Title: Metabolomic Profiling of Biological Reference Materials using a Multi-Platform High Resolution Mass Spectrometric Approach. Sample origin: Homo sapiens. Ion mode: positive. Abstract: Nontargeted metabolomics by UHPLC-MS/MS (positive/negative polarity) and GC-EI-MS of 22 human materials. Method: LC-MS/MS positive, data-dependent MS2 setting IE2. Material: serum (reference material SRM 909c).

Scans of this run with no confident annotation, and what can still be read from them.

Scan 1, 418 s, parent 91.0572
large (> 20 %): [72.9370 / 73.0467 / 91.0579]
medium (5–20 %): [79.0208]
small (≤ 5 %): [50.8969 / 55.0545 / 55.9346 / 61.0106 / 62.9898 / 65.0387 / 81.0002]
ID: Tentative composition C4H11S+. Possibly formed in the source.

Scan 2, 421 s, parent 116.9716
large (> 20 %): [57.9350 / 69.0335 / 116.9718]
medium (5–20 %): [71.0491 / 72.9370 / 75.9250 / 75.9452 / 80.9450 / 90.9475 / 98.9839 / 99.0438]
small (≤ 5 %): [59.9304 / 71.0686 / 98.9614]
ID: Likely inorganic or metal-containing ion.

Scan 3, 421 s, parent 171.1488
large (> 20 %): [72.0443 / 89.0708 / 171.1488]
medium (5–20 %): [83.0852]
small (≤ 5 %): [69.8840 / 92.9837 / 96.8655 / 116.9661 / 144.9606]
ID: Ion C9H19N2O+, likely [M+H]+ of C9H18N2O; structure open.
Fragment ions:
- 171.1488 C9H19N2O+ precursor
- 89.0708 C3H9N2O+ loss of C6H10
- 83.0852 C6H11+ loss of C3H8N2O
- 72.0443 C3H6NO+ loss of C6H13N
Candidates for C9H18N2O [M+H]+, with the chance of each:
- 0.28 3-Cyclohexyl-1,1-dimethylurea, CN(C)C(=O)NC1CCCCC1
- 0.72 none of these
